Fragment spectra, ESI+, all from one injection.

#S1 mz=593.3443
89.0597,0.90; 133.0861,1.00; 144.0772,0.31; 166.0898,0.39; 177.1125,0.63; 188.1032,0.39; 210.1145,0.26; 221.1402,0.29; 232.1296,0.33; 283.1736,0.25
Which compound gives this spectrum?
Small ions: 89.0597 C4H9O2+. Often a marker: 89.0597 (polyethylene glycol unit); isomers are possible. Formula: undetermined. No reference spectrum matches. Retention time: 205 s.

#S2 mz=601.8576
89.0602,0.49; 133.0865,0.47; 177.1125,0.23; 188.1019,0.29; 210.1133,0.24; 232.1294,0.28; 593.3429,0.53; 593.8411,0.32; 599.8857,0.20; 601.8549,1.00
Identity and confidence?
Small ions: 89.0602 C4H9O2+. Often a marker: 89.0602 (polyethylene glycol unit); isomers are possible. Formula: undetermined. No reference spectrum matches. Retention time: 206 s.

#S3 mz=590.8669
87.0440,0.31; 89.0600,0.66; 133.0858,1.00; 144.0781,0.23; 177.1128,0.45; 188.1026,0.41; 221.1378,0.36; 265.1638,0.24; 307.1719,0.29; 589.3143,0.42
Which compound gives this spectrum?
Small ions: 89.0600 C4H9O2+, 87.0440 C4H7O2+. Often a marker: 89.0600 (polyethylene glycol unit); isomers are possible. Formula: undetermined. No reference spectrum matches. Retention time: 206 s.

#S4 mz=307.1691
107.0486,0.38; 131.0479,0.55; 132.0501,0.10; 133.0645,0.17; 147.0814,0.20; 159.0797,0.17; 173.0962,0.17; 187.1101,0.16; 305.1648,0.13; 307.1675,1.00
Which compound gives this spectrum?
Best ion formula, uncertain: C21H23O2+. May be an in-source fragment. Retention time: 206 s.

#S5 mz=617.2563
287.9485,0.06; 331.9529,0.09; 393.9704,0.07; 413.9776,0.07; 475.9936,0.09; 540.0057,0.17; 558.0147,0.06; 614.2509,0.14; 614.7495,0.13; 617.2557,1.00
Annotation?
Best ion formula, uncertain: C30H42NaO12+. This scan alone may not settle the call. Retention time: 206 s.

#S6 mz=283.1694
107.0493,1.00 "C7H7O+"; 108.0543,0.06; 121.0661,0.03; 133.0632,0.12; 147.0783,0.12; 173.0952,0.03; 189.1279,0.20 "C13H17O+ loss of C6H6O"; 245.1839,0.04; 265.1579,0.05 "C19H21O+ loss of H2O"; 283.1691,0.42 "C19H23O2+ (precursor)"
Identity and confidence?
C19H23O2+; most likely C19H22O2 as [M+H]+. No structure assigned. This scan alone may not settle the call. Retention time: 206 s.

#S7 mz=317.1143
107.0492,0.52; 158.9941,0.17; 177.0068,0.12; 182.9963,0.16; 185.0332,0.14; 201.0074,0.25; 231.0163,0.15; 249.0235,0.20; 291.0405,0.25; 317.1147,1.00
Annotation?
Composition C19H18NaO3+; not identified further. Another ion of the same compound would help confirm this. Retention time: 207 s.

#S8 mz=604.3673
89.0598,0.99 "C4H9O2+"; 117.0910,0.19 "C6H13O2+"; 124.0796,0.15; 133.0855,1.00; 155.0993,0.38; 177.1104,0.89; 199.1249,0.30; 221.1372,0.33 "C10H21O5+"; 243.1496,0.17; 265.1661,0.25 "C12H25O6+"
Which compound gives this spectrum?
Best ion formula, uncertain: C30H54NO11+. This scan alone may not settle the call. Retention time: 208 s.

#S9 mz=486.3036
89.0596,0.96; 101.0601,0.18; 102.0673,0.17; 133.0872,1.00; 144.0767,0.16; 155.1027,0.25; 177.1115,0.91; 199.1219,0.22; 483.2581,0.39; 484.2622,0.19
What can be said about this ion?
Best ion formula, uncertain: C25H44NO8+. This scan alone may not settle the call. Retention time: 209 s.

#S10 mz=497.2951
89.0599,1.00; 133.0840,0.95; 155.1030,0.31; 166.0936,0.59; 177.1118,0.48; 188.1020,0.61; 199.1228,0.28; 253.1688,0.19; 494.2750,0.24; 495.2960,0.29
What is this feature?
Best ion formula, uncertain: C23H45O11+. This scan alone may not settle the call. Some main peaks are unassigned, so the spectrum may be mixed. Retention time: 210 s.

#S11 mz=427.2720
80.0543,0.14; 89.0597,1.00 "C4H9O2+"; 102.0684,0.22; 103.0753,0.18 "C5H11O2+"; 133.0866,0.76; 155.0973,0.21; 177.1133,0.34; 425.1186,0.23; 425.2207,0.20; 425.2479,0.14
Annotation?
C20H43O7S+; most likely C20H42O7S as [M+H]+. No structure assigned. Retention time: 211 s.
Possible structures for C20H42O7S [M+H]+ (probability): 0.35 2-[2-(2-tetradecoxyethoxy)ethoxy]ethyl hydrogen sulfate, CCCCCCCCCCCCCCOCCOCCOCCOS(=O)(=O)O | 0.03 OCCOCCOCCOCCOCCOCCOCCCCCCCCS | 0.62 none of these

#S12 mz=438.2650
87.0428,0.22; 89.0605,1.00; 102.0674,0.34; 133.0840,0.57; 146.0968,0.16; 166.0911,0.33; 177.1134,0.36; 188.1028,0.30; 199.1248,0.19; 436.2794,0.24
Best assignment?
Small ions: 146.0968 C10H12N+, 89.0605 C4H9O2+. Often a marker: 89.0605 (polyethylene glycol unit); isomers are possible. Formula: undetermined. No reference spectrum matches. Retention time: 211 s.

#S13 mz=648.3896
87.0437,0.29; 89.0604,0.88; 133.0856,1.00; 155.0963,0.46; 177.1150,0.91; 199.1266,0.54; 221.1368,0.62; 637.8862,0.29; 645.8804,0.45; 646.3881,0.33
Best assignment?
Small ions: 89.0604 C4H9O2+, 87.0437 C4H7O2+. Often a marker: 89.0604 (polyethylene glycol unit); isomers are possible. Formula: undetermined. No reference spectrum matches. Retention time: 211 s.

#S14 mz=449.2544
89.0601,0.23 "C4H9O2+"; 133.0855,0.32; 144.0782,0.14; 147.1024,0.09 "C7H15O3+"; 166.0905,0.09; 177.1123,0.15; 251.0802,0.07; 393.2343,0.09; 447.2476,0.10; 449.2523,1.00
Identity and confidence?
Best ion formula, uncertain: C20H42NaO7S+. Another ion of the same compound would help confirm this. Retention time: 211 s.

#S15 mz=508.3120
80.0560,0.29; 89.0606,1.00 "C4H9O2+"; 102.0647,0.18; 124.0812,0.25; 133.0853,0.74; 155.0956,0.21; 177.1111,0.52; 195.1186,0.22; 221.1400,0.41 "C13H19NO2+•"; 506.2858,0.34
Which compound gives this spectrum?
Best ion formula, uncertain: C24H46NO10+. Retention time: 211 s.

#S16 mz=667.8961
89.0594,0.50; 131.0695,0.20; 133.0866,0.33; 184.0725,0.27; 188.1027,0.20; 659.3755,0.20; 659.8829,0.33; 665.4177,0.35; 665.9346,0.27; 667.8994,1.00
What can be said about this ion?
Small ions: 89.0594 C4H9O2+. Often a marker: 89.0594 (polyethylene glycol unit); isomers are possible. Formula: undetermined. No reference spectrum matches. Retention time: 212 s.

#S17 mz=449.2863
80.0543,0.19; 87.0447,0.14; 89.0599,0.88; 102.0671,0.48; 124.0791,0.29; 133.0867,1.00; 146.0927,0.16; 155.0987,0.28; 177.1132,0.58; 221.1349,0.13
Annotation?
Small ions: 89.0599 C4H9O2+, 87.0447 C4H7O2+. Often a marker: 89.0599 (polyethylene glycol unit); isomers are possible. Formula: undetermined. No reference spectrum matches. Retention time: 213 s.

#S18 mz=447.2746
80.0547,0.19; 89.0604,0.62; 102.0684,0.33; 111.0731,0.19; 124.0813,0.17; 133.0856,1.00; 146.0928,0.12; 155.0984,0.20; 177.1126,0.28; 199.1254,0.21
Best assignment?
Best ion formula, uncertain: C26H39O6+. This scan alone may not settle the call. Retention time: 213 s.

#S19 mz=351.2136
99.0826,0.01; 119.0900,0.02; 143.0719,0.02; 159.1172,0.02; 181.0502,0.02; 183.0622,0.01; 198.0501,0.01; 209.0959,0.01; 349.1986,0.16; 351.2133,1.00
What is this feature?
Best ion formula, uncertain: C18H32NaO5+. This scan alone may not settle the call. Retention time: 214 s.

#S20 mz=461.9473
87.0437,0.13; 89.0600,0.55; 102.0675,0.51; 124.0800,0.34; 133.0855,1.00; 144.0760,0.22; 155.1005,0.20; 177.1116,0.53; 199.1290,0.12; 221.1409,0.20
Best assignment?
Small ions: 144.0760 C5H10N3O2+, 89.0600 C4H9O2+, 87.0437 C4H7O2+. Often a marker: 89.0600 (polyethylene glycol unit); isomers are possible. Formula: undetermined. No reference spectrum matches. Retention time: 214 s.

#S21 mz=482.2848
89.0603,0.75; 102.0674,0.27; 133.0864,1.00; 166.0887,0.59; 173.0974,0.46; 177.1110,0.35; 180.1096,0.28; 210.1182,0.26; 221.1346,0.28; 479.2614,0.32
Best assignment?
Small ions: 89.0603 C4H9O2+. Often a marker: 89.0603 (polyethylene glycol unit); isomers are possible. Formula: undetermined. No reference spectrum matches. Retention time: 215 s.

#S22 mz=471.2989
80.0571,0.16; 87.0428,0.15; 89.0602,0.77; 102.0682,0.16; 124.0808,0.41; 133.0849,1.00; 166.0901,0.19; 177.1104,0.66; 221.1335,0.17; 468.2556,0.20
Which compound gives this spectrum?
Best ion formula, uncertain: C21H44NO10+. The selected precursor is its M+1 isotope peak. Retention time: 215 s.

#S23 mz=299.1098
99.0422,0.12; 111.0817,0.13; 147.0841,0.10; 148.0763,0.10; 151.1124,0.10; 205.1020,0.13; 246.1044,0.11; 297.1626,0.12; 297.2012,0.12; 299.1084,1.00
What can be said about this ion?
Best ion formula, uncertain: C12H20NaO7+. This scan alone may not settle the call. Retention time: 215 s.

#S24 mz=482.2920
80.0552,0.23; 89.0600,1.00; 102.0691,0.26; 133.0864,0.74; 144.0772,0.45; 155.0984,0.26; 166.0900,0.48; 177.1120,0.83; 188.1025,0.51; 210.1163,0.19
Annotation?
Best ion formula, uncertain: C29H40NO5+. Retention time: 216 s.

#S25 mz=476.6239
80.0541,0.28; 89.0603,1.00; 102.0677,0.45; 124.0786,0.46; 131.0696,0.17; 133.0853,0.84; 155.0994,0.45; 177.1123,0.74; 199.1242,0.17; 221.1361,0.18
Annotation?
Small ions: 89.0603 C4H9O2+. Often a marker: 89.0603 (polyethylene glycol unit); isomers are possible. Formula: undetermined. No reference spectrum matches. Retention time: 216 s.

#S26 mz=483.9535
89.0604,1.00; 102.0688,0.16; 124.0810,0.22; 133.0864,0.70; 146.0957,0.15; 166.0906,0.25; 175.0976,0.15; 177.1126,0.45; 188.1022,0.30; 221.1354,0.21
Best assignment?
Small ions: 146.0957 C10H12N+, 89.0604 C4H9O2+. Often a marker: 89.0604 (polyethylene glycol unit); isomers are possible. Formula: undetermined. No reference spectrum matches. Retention time: 217 s.

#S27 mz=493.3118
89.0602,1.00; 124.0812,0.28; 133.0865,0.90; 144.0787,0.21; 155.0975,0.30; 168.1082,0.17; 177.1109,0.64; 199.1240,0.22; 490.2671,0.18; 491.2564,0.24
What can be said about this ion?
Small ions: 89.0602 C4H9O2+. Often a marker: 89.0602 (polyethylene glycol unit); isomers are possible. Formula: undetermined. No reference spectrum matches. Retention time: 217 s.

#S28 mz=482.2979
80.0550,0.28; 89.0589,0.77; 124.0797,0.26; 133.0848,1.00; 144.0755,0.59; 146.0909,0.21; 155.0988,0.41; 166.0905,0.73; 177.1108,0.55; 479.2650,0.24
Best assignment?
Small ions: 89.0589 C4H9O2+. Often a marker: 89.0589 (polyethylene glycol unit); isomers are possible. Formula: undetermined. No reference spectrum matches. Retention time: 217 s.

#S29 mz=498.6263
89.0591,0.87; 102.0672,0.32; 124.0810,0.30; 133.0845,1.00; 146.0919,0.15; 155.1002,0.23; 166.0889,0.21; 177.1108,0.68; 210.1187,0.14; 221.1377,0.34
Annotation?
Small ions: 146.0919 C5H12N3O2+, 89.0591 C4H9O2+. Often a marker: 89.0591 (polyethylene glycol unit); isomers are possible. Formula: undetermined. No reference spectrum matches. Retention time: 218 s.

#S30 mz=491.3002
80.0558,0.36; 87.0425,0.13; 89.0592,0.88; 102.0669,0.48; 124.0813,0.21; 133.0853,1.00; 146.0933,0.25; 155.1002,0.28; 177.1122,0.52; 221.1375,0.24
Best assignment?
Best ion formula, uncertain: C28H43O7+. This scan alone may not settle the call. Retention time: 219 s.
